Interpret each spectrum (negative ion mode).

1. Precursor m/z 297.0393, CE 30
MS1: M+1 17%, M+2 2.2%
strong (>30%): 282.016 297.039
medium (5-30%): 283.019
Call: Ion C16H9O6-, likely [M-H]- of C16H10O6; structure open. Observed at 4.2 min.
Ranked candidates for C16H10O6 [M-H]-: 8,9-dihydroxy-10-methoxy-[1]benzofuro[3,2-c]chromen-6-one, COc1c(O)c(O)cc2c1oc1c3ccccc3oc(=O)c21: 8%; Sativol, COc1ccc2c(oc(=O)c3c4ccc(O)cc4oc23)c1O: 6%; 4',5'-Dihydroxy-7-methoxy-5,2'-oxido-4-phenylcoumarin, COc1cc2oc(O)cc3c4cc(O)c(=O)cc4oc(c1)c23: 5%; 3'-Methoxycoumestrol, COc1cc2c(cc1O)oc1c3ccc(O)cc3oc(=O)c21: 4%; Trifoliol, COc1cc(O)c2c(c1)oc1c3ccc(O)cc3oc(=O)c12: 4%; none of these: 73%

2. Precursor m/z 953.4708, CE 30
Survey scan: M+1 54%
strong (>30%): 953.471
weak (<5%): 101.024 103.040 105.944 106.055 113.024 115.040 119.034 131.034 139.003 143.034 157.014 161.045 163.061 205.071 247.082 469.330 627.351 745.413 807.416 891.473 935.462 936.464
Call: Tentatively CC1OC(OC2C(OC3C(OC4CCC5(C)C(CCC6(C)C5CC=C5C7CC(C)(C(=O)O)CC(=O)C7(C)CCC56C)C4(C)C)OC(C(=O)O)C(O)C3O)OC(CO)C(O)C2O)C(O)C(O)C1O or a related isomer (C48H74O19, [M-H]-). Observed at 4.3 min.
Peak formulas, by exact mass: 101.024 C4H5O3-; 103.040 C4H7O3-; 113.024 C5H5O3-; 115.040 C5H7O3-; 119.034 C4H7O4-; 131.034 C5H7O4-; 143.034 C6H7O4-; 157.014 C6H5O5-; 161.045 C6H9O5-; 163.061 C6H11O5-; 205.071 C8H13O6-; 247.082 C10H15O7-; 469.330 C30H45O4-; 627.351 C36H51O9-; 745.413 C41H61O12-; 807.416 C42H63O15-; 891.473 C47H71O16- (loss of CH2O3); 935.462 C48H71O18- (loss of H2O); 953.471 precursor
Ranked candidates for C48H74O19 [M-H]-: CC1OC(OC2C(OC3C(OC4CCC5(C)C(CCC6(C)C5CC=C5C7CC8(C)CC(OC8=O)C7(C)CCC56C)C4(C)CO)OC(C(=O)O)C(O)C3O)OC(CO)C(O)C2O)C(O)C(O)C1O: 21%; Dumortierinoside A, CC1OC(OC2C(OC3C(OC4CCC5(C)C(CCC6(C)C5CC=C5C7CC(C)(C)CC(O)C78CC(OC8=O)C56C)C4(C)C)OC(C(=O)O)C(O)C3O)OC(CO)C(O)C2O)C(O)C(O)C1O: 9%; CC1OC(OC2C(OC3C(OC4CCC5(C)C(CCC6(C)C5CC=C5C7CC(C)(C(=O)O)CC(=O)C7(C)CCC56C)C4(C)C)OC(C(=O)O)C(O)C3O)OC(CO)C(O)C2O)C(O)C(O)C1O: 4%; none of these: 66%

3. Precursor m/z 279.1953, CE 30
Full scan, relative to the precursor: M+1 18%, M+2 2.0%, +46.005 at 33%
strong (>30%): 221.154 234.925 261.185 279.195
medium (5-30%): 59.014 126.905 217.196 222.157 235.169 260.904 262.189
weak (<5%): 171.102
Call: A weak lead: FA 17:3;O, C17H28O3, [M-H]-. Observed at 4.3 min.
Peak formulas, by exact mass: 59.014 C2H3O2-; 171.102 C9H15O3-; 217.196 C16H25- (loss of CH2O3); 221.154 C14H21O2- (loss of C3H6O); 235.169 C15H23O2- (loss of C2H4O); 261.185 C17H25O2- (loss of H2O); 279.195 precursor

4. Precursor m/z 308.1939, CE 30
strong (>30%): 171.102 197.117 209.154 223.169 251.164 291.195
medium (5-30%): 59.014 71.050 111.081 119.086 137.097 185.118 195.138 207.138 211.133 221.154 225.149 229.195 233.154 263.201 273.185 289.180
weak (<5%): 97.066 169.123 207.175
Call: Ion C18H27O4-, likely [M-H]- of C18H28O4; structure open. What was isolated is the M+1 isotope of that ion. Observed at 4.2 min.

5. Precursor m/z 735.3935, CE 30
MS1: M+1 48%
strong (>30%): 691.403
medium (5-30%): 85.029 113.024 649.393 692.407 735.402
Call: Ion C39H59O13-, likely [M-H]- of C39H60O13; structure open. Observed at 4.2 min.
Peak formulas, by exact mass: 85.029 C4H5O2-; 113.024 C5H5O3-; 649.393 C36H57O10- (loss of C3H2O3); 691.403 C38H59O11- (loss of CO2); 735.402 precursor

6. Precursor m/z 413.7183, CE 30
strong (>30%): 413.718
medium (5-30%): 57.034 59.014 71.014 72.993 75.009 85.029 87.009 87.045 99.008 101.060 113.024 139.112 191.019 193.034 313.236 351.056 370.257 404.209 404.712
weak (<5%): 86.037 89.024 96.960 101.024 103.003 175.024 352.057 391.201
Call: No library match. No formula scored well. Low-mass fragments fit 139.112 C9H15O-, 113.024 C5H5O3-, 103.003 C3H3O4-, 101.060 C5H9O2-, 101.024 C4H5O3-, 99.008 C4H3O3-, 89.024 C3H5O3-, 87.045 C4H7O2-, 87.009 C3H3O3-, 85.029 C4H5O2-, 75.009 C2H3O3-, 72.993 C2HO3-, 71.014 C3H3O2-, 59.014 C2H3O2-, 57.034 C3H5O-. Commonly read as 113.024 (hexuronic acid or hexose fragment), 89.024 (lactate), though other structures fit. The spectrum may be mixed. Observed at 4.2 min.

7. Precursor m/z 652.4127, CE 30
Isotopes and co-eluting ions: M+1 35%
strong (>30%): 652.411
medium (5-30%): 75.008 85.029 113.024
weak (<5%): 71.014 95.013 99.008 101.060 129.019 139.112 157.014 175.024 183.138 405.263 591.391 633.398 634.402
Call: Ion C36H59O10-, likely [M-H]- of C36H60O10; structure open. What was isolated is the M+1 isotope of that ion. Observed at 4.2 min.

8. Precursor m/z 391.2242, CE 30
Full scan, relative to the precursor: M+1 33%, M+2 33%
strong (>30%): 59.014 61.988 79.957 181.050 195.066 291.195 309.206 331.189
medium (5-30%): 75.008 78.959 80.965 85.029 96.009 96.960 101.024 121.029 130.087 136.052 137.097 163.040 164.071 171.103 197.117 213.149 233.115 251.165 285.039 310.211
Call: Ion formula probably C20H36ClO5-. Another ion of the same compound would help confirm this. Observed at 4.3 min.

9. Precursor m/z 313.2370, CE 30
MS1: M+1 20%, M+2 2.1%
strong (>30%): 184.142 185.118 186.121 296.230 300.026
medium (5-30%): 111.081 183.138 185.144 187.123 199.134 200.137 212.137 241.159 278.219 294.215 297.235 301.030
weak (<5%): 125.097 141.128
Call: Ion formula C18H33O4-; adduct and structure open. Some main peaks are unassigned, so the spectrum may be mixed. Observed at 4.3 min.

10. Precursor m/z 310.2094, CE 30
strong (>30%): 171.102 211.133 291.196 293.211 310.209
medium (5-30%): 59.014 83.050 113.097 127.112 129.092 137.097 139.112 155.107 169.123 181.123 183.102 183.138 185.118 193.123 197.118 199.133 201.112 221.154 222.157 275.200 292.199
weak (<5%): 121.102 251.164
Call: Ion formula C18H29O4-; adduct and structure open. What was isolated is the M+1 isotope of that ion. Observed at 4.3 min.

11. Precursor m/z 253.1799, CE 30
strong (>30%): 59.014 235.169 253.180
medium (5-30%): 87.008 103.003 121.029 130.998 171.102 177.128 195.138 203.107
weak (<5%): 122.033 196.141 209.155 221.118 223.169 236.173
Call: A weak lead: FA 15:2;O, C15H26O3, [M-H]-. The spectrum may be mixed. Observed at 4.2 min.
Peak formulas, by exact mass: 59.014 C2H3O2-; 87.008 C3H3O3-; 121.029 C7H5O2-; 171.102 C9H15O3- (loss of C6H10); 177.128 C12H17O- (loss of C3H8O2); 195.138 C12H19O2- (loss of C3H6O); 209.155 C13H21O2- (loss of C2H4O); 223.169 C14H23O2- (loss of CH2O); 235.169 C15H23O2- (loss of H2O); 253.180 precursor

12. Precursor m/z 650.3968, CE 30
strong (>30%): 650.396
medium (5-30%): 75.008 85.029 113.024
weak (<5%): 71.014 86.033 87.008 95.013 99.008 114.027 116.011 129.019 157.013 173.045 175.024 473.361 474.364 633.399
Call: Ion C36H57O10-, likely [M-H]- of C36H58O10; structure open. Likely class: Prenol lipids. What was isolated is the M+1 isotope of that ion. Observed at 4.2 min.

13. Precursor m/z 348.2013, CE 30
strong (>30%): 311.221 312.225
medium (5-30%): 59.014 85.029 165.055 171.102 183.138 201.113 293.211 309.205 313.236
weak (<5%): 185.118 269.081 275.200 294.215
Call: Ion formula probably C18H32ClO4-. What was isolated is the M+1 isotope of that ion. Observed at 4.2 min.

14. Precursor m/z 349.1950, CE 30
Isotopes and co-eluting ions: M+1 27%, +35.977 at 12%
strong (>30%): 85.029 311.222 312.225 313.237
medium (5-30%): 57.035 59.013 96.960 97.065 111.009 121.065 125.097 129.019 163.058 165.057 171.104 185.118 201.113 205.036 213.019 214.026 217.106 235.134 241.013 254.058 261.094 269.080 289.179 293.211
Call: Ion formula probably C18H32ClO4-. What was isolated is the M+2 isotope of that ion. Observed at 4.2 min.

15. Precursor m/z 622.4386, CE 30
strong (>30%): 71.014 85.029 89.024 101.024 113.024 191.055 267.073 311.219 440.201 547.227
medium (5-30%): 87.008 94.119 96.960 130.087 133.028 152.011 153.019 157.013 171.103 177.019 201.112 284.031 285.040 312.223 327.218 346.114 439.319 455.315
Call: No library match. No formula scored well. Low-mass fragments fit 130.087 C6H12NO2-, 113.024 C5H5O3-, 101.024 C4H5O3-, 89.024 C3H5O3-, 87.008 C3H3O3-, 85.029 C4H5O2-, 71.014 C3H3O2-. Commonly read as 113.024 (hexuronic acid or hexose fragment), 89.024 (lactate), though other structures fit. Observed at 4.2 min.

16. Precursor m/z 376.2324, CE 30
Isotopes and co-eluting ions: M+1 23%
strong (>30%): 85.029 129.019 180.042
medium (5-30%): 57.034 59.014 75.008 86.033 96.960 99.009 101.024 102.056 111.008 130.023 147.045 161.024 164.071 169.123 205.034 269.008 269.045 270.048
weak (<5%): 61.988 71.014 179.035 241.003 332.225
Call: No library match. No formula scored well. Low-mass fragments fit 129.019 C5H5O4-, 111.008 C5H3O3-, 102.056 C4H8NO2-, 101.024 C4H5O3-, 99.009 C4H3O3-, 85.029 C4H5O2-, 75.008 C2H3O3-, 59.014 C2H3O2-, 57.034 C3H5O-. Observed at 4.3 min.

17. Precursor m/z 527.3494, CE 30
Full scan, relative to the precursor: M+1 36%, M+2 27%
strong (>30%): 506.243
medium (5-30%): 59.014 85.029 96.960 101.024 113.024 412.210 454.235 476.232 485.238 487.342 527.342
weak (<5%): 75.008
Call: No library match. No formula scored well. Low-mass fragments fit 113.024 C5H5O3-, 101.024 C4H5O3-, 85.029 C4H5O2-, 59.014 C2H3O2-. Observed at 4.3 min.

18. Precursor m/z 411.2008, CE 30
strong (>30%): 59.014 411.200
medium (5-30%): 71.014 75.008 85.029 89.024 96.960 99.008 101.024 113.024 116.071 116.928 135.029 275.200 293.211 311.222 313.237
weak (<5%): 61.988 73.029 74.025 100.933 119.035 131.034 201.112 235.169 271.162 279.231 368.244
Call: Likely multiply charged ion. Another ion of the same compound would help confirm this. The spectrum may be mixed. Observed at 4.2 min.

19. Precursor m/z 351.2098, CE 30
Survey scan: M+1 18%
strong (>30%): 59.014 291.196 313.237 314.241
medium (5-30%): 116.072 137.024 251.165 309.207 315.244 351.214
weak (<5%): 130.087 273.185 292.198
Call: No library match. No formula scored well. Low-mass fragments fit 116.072 C5H10NO2-, 59.014 C2H3O2-. Observed at 4.3 min.

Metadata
Organism: Medicago sativa (alfalfa silage)
Mass spectrometer: Thermo Orbitrap Exploris 120
Preparation in this study: Freeze-dried silage extracted with methanol:acetonitrile:water (2:2:1) with internal standards, sonicated. Kinetex C18 UPLC, Orbitrap Exploris 120, positive and negative ESI, data-dependent MS/MS.
Treatment: Lactiplantibacillus plantarum BX62 inoculation
Material: alfalfa silage
Method: negative mode
Run details: chromatography: Reversed phase; Phenomenex Kinetex HILIC (50 x 2.1 mm, 2.6 μm); factor: BX62 inoculation
Dataset: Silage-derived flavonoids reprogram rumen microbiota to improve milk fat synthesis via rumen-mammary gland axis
